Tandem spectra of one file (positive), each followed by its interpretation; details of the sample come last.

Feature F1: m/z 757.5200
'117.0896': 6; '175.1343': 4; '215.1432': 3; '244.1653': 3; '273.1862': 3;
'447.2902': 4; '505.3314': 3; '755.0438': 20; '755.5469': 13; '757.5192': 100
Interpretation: Tentative composition C41H75NO9P+. What was isolated is the M+1 isotope of that ion. RT = 8.4 min

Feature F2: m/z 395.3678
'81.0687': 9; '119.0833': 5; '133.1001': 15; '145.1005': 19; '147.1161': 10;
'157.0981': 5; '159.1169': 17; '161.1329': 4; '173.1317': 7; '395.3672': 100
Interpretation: Fragments with one fitting formula: 173.1317 C13H17+, 147.1161 C11H15+, 145.1005 C11H13+, 133.1001 C10H13+, 81.0687 C6H9+. RT = 8.4 min

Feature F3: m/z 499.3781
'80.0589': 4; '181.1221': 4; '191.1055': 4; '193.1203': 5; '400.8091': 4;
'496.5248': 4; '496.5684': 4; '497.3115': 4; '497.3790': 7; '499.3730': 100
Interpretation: Tentative composition C32H51O4+. RT = 8.1 min

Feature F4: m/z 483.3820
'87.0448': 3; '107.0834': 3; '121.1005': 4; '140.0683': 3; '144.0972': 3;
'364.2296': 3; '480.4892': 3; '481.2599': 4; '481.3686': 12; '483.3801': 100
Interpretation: Tentative composition C32H51O3+. A better scan would help confirm this. RT = 8.3 min

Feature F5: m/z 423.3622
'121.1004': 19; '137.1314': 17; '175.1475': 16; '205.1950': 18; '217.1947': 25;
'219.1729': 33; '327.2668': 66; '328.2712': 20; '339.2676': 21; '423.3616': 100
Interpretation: Fragments with one fitting formula: 137.1314 C10H17+, 121.1004 C9H13+. RT = 8.4 min

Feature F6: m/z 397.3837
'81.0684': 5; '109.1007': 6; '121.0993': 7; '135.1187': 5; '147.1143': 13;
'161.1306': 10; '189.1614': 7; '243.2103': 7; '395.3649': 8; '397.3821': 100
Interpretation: Ion formula C29H49+; adduct and structure open. A better scan would help confirm this. RT = 8.3 min

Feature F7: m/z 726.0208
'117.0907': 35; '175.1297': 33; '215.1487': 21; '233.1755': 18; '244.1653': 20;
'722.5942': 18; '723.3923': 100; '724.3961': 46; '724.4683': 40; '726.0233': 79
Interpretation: Fragments with one fitting formula: 117.0907 C6H13O2+. RT = 8.2 min

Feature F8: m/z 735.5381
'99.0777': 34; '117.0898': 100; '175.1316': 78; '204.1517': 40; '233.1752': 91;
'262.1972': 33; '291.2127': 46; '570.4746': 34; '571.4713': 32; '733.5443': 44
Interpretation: Unassigned. RT = 8.4 min

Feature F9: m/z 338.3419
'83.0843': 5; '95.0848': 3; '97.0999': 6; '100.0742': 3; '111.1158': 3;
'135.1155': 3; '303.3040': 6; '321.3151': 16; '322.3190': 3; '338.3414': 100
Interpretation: Losses from the precursor: H2O + NH3 to 303.3040. Fragments with one fitting formula: 135.1155 C10H15+, 111.1158 C8H15+, 97.0999 C7H13+, 95.0848 C7H11+, 83.0843 C6H11+. RT = 8.4 min

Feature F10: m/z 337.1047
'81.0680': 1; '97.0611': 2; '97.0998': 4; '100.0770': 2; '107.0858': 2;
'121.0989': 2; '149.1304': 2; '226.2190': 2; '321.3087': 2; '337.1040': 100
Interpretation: Tentative composition C18H18NaO5+. A better scan would help confirm this. RT = 8.4 min

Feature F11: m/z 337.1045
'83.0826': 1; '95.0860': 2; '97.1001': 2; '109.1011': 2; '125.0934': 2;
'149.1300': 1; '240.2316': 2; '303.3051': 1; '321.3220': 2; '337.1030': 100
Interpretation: Tentative composition C18H18NaO5+. RT = 8.4 min

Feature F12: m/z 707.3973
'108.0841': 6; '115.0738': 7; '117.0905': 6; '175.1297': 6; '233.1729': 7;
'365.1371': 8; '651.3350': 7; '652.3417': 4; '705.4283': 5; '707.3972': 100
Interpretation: Fragments with one fitting formula: 117.0905 C6H13O2+. RT = 8.3 min

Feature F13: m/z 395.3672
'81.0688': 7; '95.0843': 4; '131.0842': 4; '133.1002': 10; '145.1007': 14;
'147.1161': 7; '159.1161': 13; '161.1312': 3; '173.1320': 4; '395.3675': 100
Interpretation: Ranked ion formulas (unconfirmed): C29H47+ (score 0.84, explains 92%). If C29H47+: fragment formulas: 173.1320 C13H17+, 161.1312 C12H17+, 159.1161 C12H15+, 147.1161 C11H15+, 145.1007 C11H13+, 133.1002 C10H13+, 131.0842 C10H11+, 95.0843 C7H11+, 81.0688 C6H9+. RT = 8.4 min

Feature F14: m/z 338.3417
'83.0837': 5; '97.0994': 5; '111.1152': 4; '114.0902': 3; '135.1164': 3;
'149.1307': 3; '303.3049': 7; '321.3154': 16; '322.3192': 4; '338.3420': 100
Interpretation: Fragments with one fitting formula: 135.1164 C10H15+, 111.1152 C8H15+. RT = 8.3 min

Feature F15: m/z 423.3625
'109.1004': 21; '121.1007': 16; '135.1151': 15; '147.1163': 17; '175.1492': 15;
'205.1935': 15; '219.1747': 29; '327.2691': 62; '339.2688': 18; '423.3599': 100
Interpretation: C30H47O+; most likely C30H46O as [M+H]+. No structure assigned. RT = 8.3 min

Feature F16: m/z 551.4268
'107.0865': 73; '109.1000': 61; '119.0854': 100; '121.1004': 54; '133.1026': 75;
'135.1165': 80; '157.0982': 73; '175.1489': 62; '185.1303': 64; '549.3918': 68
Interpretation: Tentative composition C40H55O+. A better scan would help confirm this. RT = 8.3 min

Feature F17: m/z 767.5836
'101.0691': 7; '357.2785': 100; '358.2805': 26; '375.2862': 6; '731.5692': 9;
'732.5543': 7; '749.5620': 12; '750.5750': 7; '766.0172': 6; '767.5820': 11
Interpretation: C48H79O7+; most likely C48H78O7 as [M+H]+. No structure assigned. RT = 8.1 min

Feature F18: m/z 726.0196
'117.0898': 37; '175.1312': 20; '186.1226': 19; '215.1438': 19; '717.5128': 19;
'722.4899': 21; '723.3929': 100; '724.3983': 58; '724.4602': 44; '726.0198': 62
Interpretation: Unknown. RT = 8.3 min

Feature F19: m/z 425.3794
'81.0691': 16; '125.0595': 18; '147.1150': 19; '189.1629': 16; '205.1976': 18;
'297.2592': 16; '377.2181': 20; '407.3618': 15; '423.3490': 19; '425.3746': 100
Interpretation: Ion formula C30H49O+; adduct and structure open. A better scan would help confirm this. RT = 8.2 min

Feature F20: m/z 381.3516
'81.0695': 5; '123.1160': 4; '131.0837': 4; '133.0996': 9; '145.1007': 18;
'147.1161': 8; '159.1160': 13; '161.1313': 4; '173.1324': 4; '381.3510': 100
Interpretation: C28H45+; most likely C28H48O2 as [M+H-2H2O]+. No structure assigned. Class: Steroids and steroid derivatives. RT = 8.1 min.
Fragment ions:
m/z 81.0695 C6H9+
m/z 123.1160 C9H15+
m/z 131.0837 C10H11+
m/z 133.0996 C10H13+
m/z 145.1007 C11H13+
m/z 147.1161 C11H15+
m/z 159.1160 C12H15+
m/z 161.1313 C12H17+
m/z 381.3510 precursor
Possible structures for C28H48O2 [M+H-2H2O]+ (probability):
CC(C)C(C)CCC(C)C1CCC2C3C(O)C=C4CC(O)CCC4(C)C3CCC12C (0.10)
other (0.90)

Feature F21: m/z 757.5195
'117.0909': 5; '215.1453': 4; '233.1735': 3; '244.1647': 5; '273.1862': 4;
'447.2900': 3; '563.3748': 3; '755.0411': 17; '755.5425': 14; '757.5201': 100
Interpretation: Tentative composition C41H75NO9P+. What was isolated is the M+1 isotope of that ion. RT = 8.4 min

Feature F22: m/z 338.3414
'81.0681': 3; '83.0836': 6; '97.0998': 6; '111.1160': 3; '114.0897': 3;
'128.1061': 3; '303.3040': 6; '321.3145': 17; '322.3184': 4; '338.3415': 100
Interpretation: Fragments with one fitting formula: 128.1061 C7H14NO+, 111.1160 C8H15+, 97.0998 C7H13+. RT = 8.3 min

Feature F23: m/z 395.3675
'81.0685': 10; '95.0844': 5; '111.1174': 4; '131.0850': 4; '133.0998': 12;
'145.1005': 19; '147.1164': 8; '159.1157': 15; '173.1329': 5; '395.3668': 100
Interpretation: Ranked ion formulas (unconfirmed): C29H47+ (score 0.66, explains 63%). If C29H47+: main product ions: 159.1157 C12H15+, 147.1164 C11H15+, 145.1005 C11H13+, 133.0998 C10H13+, 131.0850 C10H11+, 95.0844 C7H11+, 81.0685 C6H9+. RT = 8.4 min

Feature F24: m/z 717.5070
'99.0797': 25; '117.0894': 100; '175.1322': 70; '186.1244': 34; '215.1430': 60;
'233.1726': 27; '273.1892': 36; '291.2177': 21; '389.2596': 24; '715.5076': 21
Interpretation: Fragments with one fitting formula: 99.0797 C6H11O+. RT = 8.2 min

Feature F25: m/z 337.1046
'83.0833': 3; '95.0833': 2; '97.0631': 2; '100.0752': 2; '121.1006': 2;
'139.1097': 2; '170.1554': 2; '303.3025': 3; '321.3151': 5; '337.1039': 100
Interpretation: Tentative composition C18H18NaO5+. RT = 8.4 min

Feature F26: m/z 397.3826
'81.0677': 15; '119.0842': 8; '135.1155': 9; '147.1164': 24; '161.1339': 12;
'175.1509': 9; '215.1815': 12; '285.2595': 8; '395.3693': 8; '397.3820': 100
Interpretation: Ion formula C29H49+; adduct and structure open. RT = 8.3 min

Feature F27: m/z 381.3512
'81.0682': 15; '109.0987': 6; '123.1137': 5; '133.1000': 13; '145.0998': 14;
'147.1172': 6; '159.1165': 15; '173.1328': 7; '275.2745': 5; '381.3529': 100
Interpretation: Fragments with one fitting formula: 145.0998 C11H13+, 133.1000 C10H13+. RT = 8.1 min

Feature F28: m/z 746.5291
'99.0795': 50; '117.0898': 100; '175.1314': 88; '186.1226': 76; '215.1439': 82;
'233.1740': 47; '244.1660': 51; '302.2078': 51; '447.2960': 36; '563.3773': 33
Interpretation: Unassigned. RT = 8.4 min

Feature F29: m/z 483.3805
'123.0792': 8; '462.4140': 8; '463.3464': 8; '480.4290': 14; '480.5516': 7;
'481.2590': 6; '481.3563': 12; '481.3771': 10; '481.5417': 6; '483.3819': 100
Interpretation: Tentative composition C32H51O3+. A better scan would help confirm this. RT = 8.3 min

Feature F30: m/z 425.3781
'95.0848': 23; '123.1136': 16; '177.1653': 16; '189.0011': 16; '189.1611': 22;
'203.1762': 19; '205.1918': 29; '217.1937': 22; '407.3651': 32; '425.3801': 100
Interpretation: Losses from the precursor: H2O to 407.3651. Fragments with one fitting formula: 95.0848 C7H11+. RT = 8.1 min

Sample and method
Organism: Homo sapiens
Instrument: maXis
Study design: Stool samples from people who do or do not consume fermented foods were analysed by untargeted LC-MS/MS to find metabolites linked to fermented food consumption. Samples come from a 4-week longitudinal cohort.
This injection: material: feces
Study: Danone fermentation study
Keywords: fecal, fermentation, fermented foods
